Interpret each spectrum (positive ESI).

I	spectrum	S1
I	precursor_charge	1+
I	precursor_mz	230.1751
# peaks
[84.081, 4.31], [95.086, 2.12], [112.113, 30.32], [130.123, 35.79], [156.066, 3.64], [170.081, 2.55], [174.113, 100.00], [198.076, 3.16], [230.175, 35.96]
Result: Likely Icaridin, CCC(C)OC(=O)N1CCCCC1CCO (C12H23NO3, [M+H]+). Likely class: Piperidines. (p = 0.81). tR 194 s.
Peaks: m/z 84.081 C5H10N+ tetrahydropyridinium (piperidine type) | m/z 112.113 C7H14N+ | m/z 130.123 C7H16NO+ (piece *N1CCCCC1CCO) | m/z 174.113 C8H16NO3+ (piece *OC(=O)N1CCCCC1CCO) | m/z 230.175 precursor
Possible structures for C12H23NO3 [M+H]+ (probability): Icaridin, CCC(C)OC(=O)N1CCCCC1CCO 81% | not listed 19%

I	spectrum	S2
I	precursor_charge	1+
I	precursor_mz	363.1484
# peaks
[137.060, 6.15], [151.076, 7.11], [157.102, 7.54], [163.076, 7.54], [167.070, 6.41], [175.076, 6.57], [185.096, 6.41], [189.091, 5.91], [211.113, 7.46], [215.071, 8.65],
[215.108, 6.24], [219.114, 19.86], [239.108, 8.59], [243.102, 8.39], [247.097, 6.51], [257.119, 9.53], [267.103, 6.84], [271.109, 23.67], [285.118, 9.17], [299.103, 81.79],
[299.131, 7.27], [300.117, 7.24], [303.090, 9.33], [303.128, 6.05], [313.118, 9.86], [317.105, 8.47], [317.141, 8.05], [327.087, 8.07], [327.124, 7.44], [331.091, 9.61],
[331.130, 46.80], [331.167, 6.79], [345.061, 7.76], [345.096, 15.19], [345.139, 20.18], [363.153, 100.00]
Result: Neutral losses: H2O to 345.139. Fragments with one fitting formula: 157.102 C12H13+. tR 192 s.

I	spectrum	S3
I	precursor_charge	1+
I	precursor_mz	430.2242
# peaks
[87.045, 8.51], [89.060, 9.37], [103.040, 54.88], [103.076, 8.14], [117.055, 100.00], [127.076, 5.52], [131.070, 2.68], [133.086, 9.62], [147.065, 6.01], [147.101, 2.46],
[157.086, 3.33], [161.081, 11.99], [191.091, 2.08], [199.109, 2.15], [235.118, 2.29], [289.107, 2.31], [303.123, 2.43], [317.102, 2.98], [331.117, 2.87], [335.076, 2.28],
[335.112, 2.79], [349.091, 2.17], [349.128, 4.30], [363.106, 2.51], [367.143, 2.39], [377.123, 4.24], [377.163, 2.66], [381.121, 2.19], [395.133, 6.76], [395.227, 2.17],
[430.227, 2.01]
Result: Candidate ion formulas, none certain: C24H32NO6+ (83% of fragment height). Fragments with one fitting formula: 117.055 C5H9O3+, 103.076 C5H11O2+, 103.040 C4H7O3+, 89.060 C4H9O2+, 87.045 C4H7O2+. tR 200 s.

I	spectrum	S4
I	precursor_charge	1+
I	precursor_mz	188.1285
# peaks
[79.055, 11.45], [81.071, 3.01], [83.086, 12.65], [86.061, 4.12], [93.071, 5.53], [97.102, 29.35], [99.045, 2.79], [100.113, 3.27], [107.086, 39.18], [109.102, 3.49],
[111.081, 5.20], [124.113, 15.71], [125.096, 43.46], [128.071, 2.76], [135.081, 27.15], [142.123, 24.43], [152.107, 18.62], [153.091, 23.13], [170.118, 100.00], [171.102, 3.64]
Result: Tentatively 9-amino-9-oxononanoic acid, NC(=O)CCCCCCCC(=O)O (C9H17NO3, [M+H]+). Likely class: Fatty Acyls. (p = 0.53). tR 192 s.
Peaks: m/z 79.055 C6H7+ | m/z 83.086 C6H11+ | m/z 86.061 C4H8NO+ | m/z 93.071 C7H9+ (C2H9NO3 lost) | m/z 97.102 C7H13+ (C2H5NO3 lost) | m/z 107.086 C8H11+ (CH7NO3 lost) | m/z 111.081 C7H11O+ (C2H7NO2 lost) | m/z 124.113 C8H14N+ (CH2O2 + H2O lost) | m/z 125.096 C8H13O+ (CH5NO2 lost) | m/z 135.081 C9H11O+ (2 H2O + NH3 lost) | m/z 142.123 C8H16NO+ (CH2O2 lost) | m/z 152.107 C9H14NO+ (2 H2O lost) | m/z 153.091 C9H13O2+ (H2O + NH3 lost) | m/z 170.118 C9H16NO2+ (H2O lost)
Possible structures for C9H17NO3 [M+H]+ (probability): 9-amino-9-oxononanoic acid, NC(=O)CCCCCCCC(=O)O 53% | 8-amino-7-oxononanoic acid, CC(N)C(=O)CCCCCC(=O)O 7% | 8-amino-2-methyl-8-oxooctanoic acid, CC(CCCCCC(N)=O)C(=O)O 5% | not listed 35%

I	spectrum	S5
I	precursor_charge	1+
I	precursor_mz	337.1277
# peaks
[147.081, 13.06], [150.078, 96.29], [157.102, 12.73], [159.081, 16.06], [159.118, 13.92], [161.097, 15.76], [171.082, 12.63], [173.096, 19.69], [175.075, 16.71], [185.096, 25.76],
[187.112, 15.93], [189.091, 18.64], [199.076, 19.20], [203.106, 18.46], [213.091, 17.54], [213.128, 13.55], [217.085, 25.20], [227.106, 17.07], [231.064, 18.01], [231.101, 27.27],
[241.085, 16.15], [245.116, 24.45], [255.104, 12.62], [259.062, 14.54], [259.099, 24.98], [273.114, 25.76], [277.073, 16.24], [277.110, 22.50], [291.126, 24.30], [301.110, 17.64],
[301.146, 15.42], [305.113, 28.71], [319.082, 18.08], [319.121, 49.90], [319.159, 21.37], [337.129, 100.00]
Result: The ion is C17H21O7+. This scan alone may not settle the call. (p = 0.97). tR 196 s.
Peaks: m/z 147.081 C10H11O+ | m/z 157.102 C12H13+ | m/z 159.081 C11H11O+ | m/z 159.118 C12H15+ | m/z 161.097 C11H13O+ | m/z 171.082 C12H11O+ | m/z 173.096 C12H13O+ | m/z 185.096 C13H13O+ | m/z 187.112 C13H15O+ | m/z 189.091 C12H13O2+ | m/z 199.076 C13H11O2+ | m/z 213.091 C14H13O2+ | m/z 213.128 C15H17O+ | m/z 227.106 C15H15O2+ | m/z 231.101 C14H15O3+ | m/z 255.104 C16H15O3+ (CH6O4 lost) | m/z 259.062 C14H11O5+ (C3H10O2 lost) | m/z 259.099 C15H15O4+ (C2H6O3 lost) | m/z 273.114 C16H17O4+ (CH2O2 + H2O lost) | m/z 277.073 C14H13O6+ (C3H8O lost) | m/z 301.110 C17H17O5+ (2 H2O lost) | m/z 337.129 precursor

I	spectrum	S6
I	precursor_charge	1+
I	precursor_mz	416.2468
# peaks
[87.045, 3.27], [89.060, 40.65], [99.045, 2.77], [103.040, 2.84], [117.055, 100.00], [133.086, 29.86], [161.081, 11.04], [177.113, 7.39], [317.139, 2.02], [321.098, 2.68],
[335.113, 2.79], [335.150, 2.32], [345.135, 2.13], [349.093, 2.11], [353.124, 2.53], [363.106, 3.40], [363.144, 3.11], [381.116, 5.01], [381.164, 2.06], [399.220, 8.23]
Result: The ion is C17H38NO10+. Likely class: Carboxylic acids and derivatives. (p = 1.00). tR 196 s.
Peaks: m/z 89.060 C4H9O2+ | m/z 117.055 C5H9O3+ | m/z 133.086 C6H13O3+ | m/z 161.081 C7H13O4+ | m/z 177.113 C8H17O4+

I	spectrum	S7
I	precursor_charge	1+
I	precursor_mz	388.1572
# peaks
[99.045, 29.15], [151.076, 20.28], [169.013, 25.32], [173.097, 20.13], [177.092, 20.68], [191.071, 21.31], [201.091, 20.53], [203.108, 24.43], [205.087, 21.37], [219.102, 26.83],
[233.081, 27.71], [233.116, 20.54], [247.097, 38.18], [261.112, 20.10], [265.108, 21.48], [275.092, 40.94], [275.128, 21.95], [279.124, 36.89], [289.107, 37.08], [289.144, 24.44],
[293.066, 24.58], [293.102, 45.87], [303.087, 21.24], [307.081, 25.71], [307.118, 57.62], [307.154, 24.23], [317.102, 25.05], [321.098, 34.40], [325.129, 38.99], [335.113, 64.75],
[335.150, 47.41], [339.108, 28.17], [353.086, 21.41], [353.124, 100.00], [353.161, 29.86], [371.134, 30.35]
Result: Fragments with one fitting formula: 99.045 C5H7O2+. tR 197 s.

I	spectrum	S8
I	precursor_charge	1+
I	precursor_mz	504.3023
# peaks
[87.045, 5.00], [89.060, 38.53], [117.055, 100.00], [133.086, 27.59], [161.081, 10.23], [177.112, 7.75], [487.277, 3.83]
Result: Likely COC(=O)COCCOCCOCCOCCOCCOCCOCCOCCOCCO (C21H42O12, [M+NH4]+). Likely class: Carboxylic acids and derivatives. (p = 0.79). tR 204 s.
Peaks: m/z 87.045 C4H7O2+ | m/z 89.060 C4H9O2+ (piece *CCOCCO) | m/z 117.055 C5H9O3+ | m/z 133.086 C6H13O3+ (piece *CCOCCOCCO) | m/z 161.081 C7H13O4+ | m/z 177.112 C8H17O4+ (piece *CCOCCOCCOCCO)
Possible structures for C21H42O12 [M+NH4]+ (probability): COC(=O)COCCOCCOCCOCCOCCOCCOCCOCCOCCO 79% | not listed 21%

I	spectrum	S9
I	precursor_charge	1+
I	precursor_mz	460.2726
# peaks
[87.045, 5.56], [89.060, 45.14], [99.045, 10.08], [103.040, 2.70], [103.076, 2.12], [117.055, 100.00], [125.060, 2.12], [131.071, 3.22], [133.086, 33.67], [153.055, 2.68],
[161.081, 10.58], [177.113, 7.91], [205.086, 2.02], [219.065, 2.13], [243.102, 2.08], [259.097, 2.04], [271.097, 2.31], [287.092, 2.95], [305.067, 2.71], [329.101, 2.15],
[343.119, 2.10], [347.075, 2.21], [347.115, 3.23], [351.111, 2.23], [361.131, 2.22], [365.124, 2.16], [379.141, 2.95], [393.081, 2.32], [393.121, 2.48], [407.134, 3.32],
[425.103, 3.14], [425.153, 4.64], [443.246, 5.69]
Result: Likely COC(=O)COCCOCCOCCOCCOCCOCCOCCOCCO (C19H38O11, [M+NH4]+). (p = 0.71). tR 201 s.
Peaks: m/z 87.045 C4H7O2+ | m/z 89.060 C4H9O2+ (piece *CCOCCO) | m/z 99.045 C5H7O2+ | m/z 117.055 C5H9O3+ | m/z 133.086 C6H13O3+ (piece *CCOCCOCCO) | m/z 161.081 C7H13O4+ | m/z 177.113 C8H17O4+ (piece *CCOCCOCCOCCO)
Possible structures for C19H38O11 [M+NH4]+ (probability): COC(=O)COCCOCCOCCOCCOCCOCCOCCOCCO 71% | O=C(O)CCOCCOCCOCCOCCOCCOCCOCCOCCO 5% | not listed 24%

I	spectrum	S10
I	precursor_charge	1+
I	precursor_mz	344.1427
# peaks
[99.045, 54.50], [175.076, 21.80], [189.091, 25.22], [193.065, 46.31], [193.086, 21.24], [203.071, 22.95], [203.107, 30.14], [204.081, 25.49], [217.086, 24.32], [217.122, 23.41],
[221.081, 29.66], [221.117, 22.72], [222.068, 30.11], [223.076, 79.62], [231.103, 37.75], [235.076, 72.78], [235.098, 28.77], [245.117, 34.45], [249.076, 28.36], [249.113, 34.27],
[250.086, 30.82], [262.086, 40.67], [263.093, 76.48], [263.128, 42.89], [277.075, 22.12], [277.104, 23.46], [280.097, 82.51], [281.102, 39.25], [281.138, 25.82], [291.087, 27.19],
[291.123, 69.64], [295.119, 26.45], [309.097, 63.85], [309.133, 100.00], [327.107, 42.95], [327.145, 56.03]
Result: Likely calcium adduct ion: CaC14H28N2O3S+. (p = 0.60). tR 197 s.

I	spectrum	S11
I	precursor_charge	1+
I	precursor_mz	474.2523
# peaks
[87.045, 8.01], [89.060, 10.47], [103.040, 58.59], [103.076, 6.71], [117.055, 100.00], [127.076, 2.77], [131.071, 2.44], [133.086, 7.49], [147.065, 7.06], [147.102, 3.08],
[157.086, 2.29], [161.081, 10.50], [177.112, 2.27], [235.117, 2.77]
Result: Likely COC(=O)COCCOCCOCCOCCOCCOCCOCCOCC(=O)O (C19H36O12, [M+NH4]+). Likely class: Carboxylic acids and derivatives. (p = 0.72). tR 204 s.
Peaks: m/z 87.045 C4H7O2+ | m/z 89.060 C4H9O2+ | m/z 103.040 C4H7O3+ | m/z 103.076 C5H11O2+ | m/z 117.055 C5H9O3+ (piece *CCOCC(=O)OC) | m/z 133.086 C6H13O3+ | m/z 147.065 C6H11O4+ | m/z 161.081 C7H13O4+ (piece *CCOCCOCC(=O)OC)
Possible structures for C19H36O12 [M+NH4]+ (probability): COC(=O)COCCOCCOCCOCCOCCOCCOCCOCC(=O)O 72% | not listed 28%

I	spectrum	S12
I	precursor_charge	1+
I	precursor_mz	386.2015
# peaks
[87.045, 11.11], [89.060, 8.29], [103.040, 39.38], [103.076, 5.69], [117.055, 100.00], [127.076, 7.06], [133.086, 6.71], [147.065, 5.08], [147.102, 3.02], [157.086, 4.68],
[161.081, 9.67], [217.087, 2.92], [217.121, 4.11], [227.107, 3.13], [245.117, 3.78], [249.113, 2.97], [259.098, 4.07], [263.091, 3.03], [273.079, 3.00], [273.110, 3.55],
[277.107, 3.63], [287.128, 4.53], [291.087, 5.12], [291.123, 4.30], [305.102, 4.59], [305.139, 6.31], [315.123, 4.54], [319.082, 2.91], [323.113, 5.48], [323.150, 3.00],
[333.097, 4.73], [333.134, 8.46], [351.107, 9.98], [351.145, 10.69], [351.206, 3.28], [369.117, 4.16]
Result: Tentatively COC(=O)COCCOCCOCCOCCOCCOCC(=O)O or a related isomer (C15H28O10, [M+NH4]+). (p = 0.51). tR 194 s.
Peaks: m/z 87.045 C4H7O2+ | m/z 89.060 C4H9O2+ | m/z 103.040 C4H7O3+ | m/z 103.076 C5H11O2+ | m/z 117.055 C5H9O3+ | m/z 127.076 C7H11O2+ | m/z 133.086 C6H13O3+ | m/z 147.065 C6H11O4+ | m/z 157.086 C8H13O3+ | m/z 161.081 C7H13O4+
Possible structures for C15H28O10 [M+NH4]+ (probability): COC(=O)COCCOCCOCCOCCOCCOCC(=O)O 25% | not listed 75%

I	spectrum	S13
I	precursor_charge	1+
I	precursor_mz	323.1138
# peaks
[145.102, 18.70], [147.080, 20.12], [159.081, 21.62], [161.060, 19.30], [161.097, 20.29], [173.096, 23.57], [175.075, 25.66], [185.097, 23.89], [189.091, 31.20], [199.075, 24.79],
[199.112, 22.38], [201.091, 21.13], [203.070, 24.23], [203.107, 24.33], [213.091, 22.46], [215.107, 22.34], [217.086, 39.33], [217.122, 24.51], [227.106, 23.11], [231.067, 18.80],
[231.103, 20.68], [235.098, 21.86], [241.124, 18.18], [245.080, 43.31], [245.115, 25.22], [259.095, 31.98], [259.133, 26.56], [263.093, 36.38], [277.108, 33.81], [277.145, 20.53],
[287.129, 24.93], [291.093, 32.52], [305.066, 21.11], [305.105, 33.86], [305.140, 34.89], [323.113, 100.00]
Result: Best ion formula, uncertain: C16H19O7+. (p = 0.79). tR 193 s.
Peaks: m/z 145.102 C11H13+ | m/z 147.080 C10H11O+ | m/z 159.081 C11H11O+ | m/z 161.060 C10H9O2+ | m/z 161.097 C11H13O+ | m/z 173.096 C12H13O+ | m/z 185.097 C13H13O+ | m/z 189.091 C12H13O2+ | m/z 199.075 C13H11O2+ | m/z 199.112 C14H15O+ | m/z 201.091 C13H13O2+ | m/z 203.107 C13H15O2+ | m/z 213.091 C14H13O2+ | m/z 215.107 C14H15O2+ | m/z 217.086 C13H13O3+ | m/z 227.106 C15H15O2+ (CH4O5 lost) | m/z 231.067 C13H11O4+ (C3H8O3 lost) | m/z 231.103 C14H15O3+ (C2H4O4 lost) | m/z 235.098 C13H15O4+ (C3H4O3 lost) | m/z 263.093 C14H15O5+ (C2H4O2 lost) | m/z 277.108 C15H17O5+ (CH2O2 lost) | m/z 323.113 precursor

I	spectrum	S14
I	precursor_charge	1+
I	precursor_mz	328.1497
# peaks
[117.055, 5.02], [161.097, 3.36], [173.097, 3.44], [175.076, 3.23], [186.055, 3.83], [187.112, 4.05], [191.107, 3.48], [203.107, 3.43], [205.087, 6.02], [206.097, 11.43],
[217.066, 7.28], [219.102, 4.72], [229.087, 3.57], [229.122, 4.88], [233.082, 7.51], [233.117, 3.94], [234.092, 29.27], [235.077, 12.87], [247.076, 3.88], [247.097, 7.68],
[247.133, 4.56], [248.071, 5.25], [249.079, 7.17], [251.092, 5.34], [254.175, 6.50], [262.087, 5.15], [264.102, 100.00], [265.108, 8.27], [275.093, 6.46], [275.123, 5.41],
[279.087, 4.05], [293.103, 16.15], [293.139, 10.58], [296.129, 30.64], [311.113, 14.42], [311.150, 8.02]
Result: Likely calcium adduct ion: CaC14H28N2O2S+. (p = 0.55). tR 195 s.

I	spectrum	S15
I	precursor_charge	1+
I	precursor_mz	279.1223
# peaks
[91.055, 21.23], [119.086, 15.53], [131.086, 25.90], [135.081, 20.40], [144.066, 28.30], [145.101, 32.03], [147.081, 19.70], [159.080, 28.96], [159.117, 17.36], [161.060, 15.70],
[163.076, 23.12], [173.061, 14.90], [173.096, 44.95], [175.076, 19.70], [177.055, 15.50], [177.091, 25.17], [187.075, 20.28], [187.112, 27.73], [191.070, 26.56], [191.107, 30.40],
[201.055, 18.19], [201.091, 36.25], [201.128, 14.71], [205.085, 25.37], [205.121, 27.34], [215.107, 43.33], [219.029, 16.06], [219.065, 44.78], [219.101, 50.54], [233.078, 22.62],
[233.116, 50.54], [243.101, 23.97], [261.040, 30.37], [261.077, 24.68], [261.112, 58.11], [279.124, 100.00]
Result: The ion is C15H19O5+. This scan alone may not settle the call. (p = 0.98). tR 199 s.
Peaks: m/z 91.055 C7H7+ | m/z 119.086 C9H11+ | m/z 131.086 C10H11+ | m/z 135.081 C9H11O+ | m/z 145.101 C11H13+ | m/z 147.081 C10H11O+ | m/z 159.080 C11H11O+ | m/z 159.117 C12H15+ | m/z 161.060 C10H9O2+ | m/z 163.076 C10H11O2+ | m/z 173.061 C11H9O2+ | m/z 173.096 C12H13O+ | m/z 175.076 C11H11O2+ | m/z 177.055 C10H9O3+ | m/z 177.091 C11H13O2+ | m/z 187.075 C12H11O2+ (C3H8O3 lost) | m/z 187.112 C13H15O+ (C2H4O4 lost) | m/z 191.107 C12H15O2+ (C3H4O3 lost) | m/z 201.055 C12H9O3+ (C3H10O2 lost) | m/z 201.091 C13H13O2+ (C2H6O3 lost) | m/z 201.128 C14H17O+ (CH2O4 lost) | m/z 215.107 C14H15O2+ (CH2O2 + H2O lost) | m/z 219.065 C12H11O4+ (C3H8O lost) | m/z 279.124 precursor

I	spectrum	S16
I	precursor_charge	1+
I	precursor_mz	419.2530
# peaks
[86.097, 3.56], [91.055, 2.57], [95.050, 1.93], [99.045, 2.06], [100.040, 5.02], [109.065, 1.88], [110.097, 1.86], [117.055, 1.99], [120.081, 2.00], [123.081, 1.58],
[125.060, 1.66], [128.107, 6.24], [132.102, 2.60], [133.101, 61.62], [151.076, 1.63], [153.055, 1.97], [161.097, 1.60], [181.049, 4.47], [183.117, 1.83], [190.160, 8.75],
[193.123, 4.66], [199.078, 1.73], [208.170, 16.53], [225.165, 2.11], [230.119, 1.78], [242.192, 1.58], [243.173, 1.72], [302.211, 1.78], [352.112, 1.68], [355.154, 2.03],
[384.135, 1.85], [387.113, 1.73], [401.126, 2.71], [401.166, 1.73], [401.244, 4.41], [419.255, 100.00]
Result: Candidate ion formulas, none certain: C23H35N2O5+ (93% of fragment height). Fragments with one fitting formula: 133.101 C10H13+, 100.040 C4H6NO2+, 86.097 C5H12N+. tR 202 s.

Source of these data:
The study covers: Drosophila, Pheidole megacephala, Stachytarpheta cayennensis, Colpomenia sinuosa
MS platform: Q Exactive
Preparation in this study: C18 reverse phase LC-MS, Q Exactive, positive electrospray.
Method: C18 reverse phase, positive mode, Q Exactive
Extract: methanol (100%)
Material: seawater dissolved organic matter
Latitude and longitude as deposited: 21.63 N, 158.05 W
Dataset: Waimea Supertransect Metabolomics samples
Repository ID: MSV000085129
